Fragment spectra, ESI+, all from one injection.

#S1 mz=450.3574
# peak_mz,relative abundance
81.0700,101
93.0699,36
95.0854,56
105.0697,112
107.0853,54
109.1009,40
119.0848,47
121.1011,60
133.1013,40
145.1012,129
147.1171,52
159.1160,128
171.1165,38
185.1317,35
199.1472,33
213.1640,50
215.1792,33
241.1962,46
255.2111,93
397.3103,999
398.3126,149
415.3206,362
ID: Likely formula C27H44O4 ([M+NH4]+, ion C27H48NO4+). RT 303 s.
Ranked candidates for C27H44O4 [M+NH4]+: 0.17 3beta,7alpha-Dihydroxy-5-cholestenoate, CC(CCCC(C)C1CCC2C3C(O)C=C4CC(O)CCC4(C)C3CCC12C)C(=O)O | 0.03 CC(CCCC(C)C1CCC2C3=CCC4CC(O)CCC4(C)C3CC(O)C21C)C(=O)O (in silico) | 0.80 not listed
Fragment ions: 81.0700 C6H9+ | 95.0854 C7H11+ | 105.0697 C8H9+ | 107.0853 C8H11+ | 109.1009 C8H13+ | 119.0848 C9H11+ | 121.1011 C9H13+ | 145.1012 C11H13+ | 147.1171 C11H15+ | 159.1160 C12H15+ | 213.1640 C16H21+ | 241.1962 C18H25+ | 397.3103 C27H41O2+ (2 H2O + NH3 lost) | 415.3206 C27H43O3+ (H2O + NH3 lost)

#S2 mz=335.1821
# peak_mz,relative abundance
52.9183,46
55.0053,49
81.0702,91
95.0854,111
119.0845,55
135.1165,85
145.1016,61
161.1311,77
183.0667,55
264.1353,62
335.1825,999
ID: Tentatively Arteether, CCOC1OC2OC3(C)CCC4C(C)CCC(C1C)C24OO3 (C17H28O5, [M+Na]+). RT 303 s.
Ranked candidates for C17H28O5 [M+Na]+: 0.56 Arteether, CCOC1OC2OC3(C)CCC4C(C)CCC(C1C)C24OO3 | 0.44 not listed
Fragment ions: 81.0702 C6H9+ | 95.0854 C7H11+ | 135.1165 C10H15+ | 145.1016 C11H13+ (C6H15NaO5 lost) | 335.1825 C17H28NaO5+ (precursor)

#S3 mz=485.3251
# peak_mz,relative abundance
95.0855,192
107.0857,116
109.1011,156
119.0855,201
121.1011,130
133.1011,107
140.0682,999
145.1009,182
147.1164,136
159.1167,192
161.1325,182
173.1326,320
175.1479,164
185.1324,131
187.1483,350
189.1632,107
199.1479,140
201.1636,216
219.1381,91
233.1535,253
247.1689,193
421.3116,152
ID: The ion is C30H45O5+. RT 304 s.
Fragment ions: 95.0855 C7H11+ | 107.0857 C8H11+ | 109.1011 C8H13+ | 119.0855 C9H11+ | 121.1011 C9H13+ | 133.1011 C10H13+ | 145.1009 C11H13+ | 147.1164 C11H15+ | 159.1167 C12H15+ | 161.1325 C12H17+ | 173.1326 C13H17+ | 175.1479 C13H19+ | 185.1324 C14H17+ | 187.1483 C14H19+ | 189.1632 C14H21+ | 199.1479 C15H19+ | 201.1636 C15H21+ | 219.1381 C14H19O2+ | 233.1535 C15H21O2+ | 247.1689 C16H23O2+ | 421.3116 C29H41O2+ (CH2O2 + H2O lost)

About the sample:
Source: Mus musculus
Instrument: Q Exactive
Preparation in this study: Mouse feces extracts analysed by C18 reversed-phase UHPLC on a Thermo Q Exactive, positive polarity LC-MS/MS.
Genotype: wild type
Material: feces
Medium: normal chow diet
Data set: SEED - Fpr1
Keywords: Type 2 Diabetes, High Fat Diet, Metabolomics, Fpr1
